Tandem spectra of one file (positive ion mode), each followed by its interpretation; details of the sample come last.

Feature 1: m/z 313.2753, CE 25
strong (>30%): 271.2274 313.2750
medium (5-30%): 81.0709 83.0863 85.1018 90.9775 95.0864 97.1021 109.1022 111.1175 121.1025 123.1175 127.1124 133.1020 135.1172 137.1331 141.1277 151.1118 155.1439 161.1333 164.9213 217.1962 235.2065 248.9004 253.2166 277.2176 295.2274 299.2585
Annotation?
Composition C19H37O3+; not identified further. Possibly formed in the source. The spectrum may be mixed. Retention 3.7 min.
Fragment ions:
313.2750: C19H37O3+ precursor
217.1962: C16H25+
161.1333: C12H17+
155.1439: C10H19O+
141.1277: C9H17O+
137.1331: C10H17+
135.1172: C10H15+
133.1020: C10H13+
127.1124: C8H15O+
123.1175: C9H15+
121.1025: C9H13+
111.1175: C8H15+
109.1022: C8H13+
97.1021: C7H13+
95.0864: C7H11+
85.1018: C6H13+
83.0863: C6H11+
81.0709: C6H9+

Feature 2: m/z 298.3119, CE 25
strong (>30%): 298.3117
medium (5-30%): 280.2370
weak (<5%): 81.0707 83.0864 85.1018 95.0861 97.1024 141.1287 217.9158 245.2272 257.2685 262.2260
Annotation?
Composition C19H40NO+; not identified further. A better scan would help confirm this. Retention 3.7 min.

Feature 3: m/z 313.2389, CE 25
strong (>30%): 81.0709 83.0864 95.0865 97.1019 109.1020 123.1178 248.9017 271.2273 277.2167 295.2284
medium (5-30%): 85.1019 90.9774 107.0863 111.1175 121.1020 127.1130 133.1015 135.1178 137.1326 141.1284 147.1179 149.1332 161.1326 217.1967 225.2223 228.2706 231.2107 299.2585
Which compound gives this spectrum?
Composition C18H33O4+; not identified further. The spectrum may be mixed. Retention 3.8 min.
Fragment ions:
295.2284: C18H31O3+
225.2223: C15H29O+
217.1967: C16H25+
149.1332: C11H17+
147.1179: C11H15+
141.1284: C9H17O+
135.1178: C10H15+
133.1015: C10H13+
127.1130: C8H15O+
123.1178: C9H15+
121.1020: C9H13+
111.1175: C8H15+
109.1020: C8H13+
107.0863: C8H11+
97.1019: C7H13+
95.0865: C7H11+
85.1019: C6H13+
83.0864: C6H11+
81.0709: C6H9+

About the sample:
Species: Mus musculus
Mass spectrometer: Thermo Q Exactive Plus Orbitrap
Study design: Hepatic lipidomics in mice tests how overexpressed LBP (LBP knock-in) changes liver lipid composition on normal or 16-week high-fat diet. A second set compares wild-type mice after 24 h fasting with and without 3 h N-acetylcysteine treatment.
Time: 16 weeks
Treatment: high-fat diet
Genotype: LBP overexpression knock-in (LBP KI/KI)
Material: liver
Method: positive mode, reversed phase C18
Project: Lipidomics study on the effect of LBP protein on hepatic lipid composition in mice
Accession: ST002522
